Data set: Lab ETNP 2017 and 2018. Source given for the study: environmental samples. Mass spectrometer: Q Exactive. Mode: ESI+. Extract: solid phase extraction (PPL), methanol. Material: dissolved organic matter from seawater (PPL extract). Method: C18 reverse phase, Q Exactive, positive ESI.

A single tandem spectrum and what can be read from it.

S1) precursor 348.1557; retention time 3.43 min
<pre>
137.0710,18 <C7H9N2O+>
189.1024,12 <C11H13N2O+>
287.1392,53 <C16H19N2O3+ loss of CH3NO2>
303.1350,9 <C16H19N2O4+ loss of CH3NO>
304.1657,100 <C16H22N3O3+ loss of CO2>
307.1272,18
330.1385,14
330.1786,16
331.1260,12
348.1507,65
</pre>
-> C17H22N3O5+; most likely C17H21N3O5 as [M+H]+. No structure assigned.
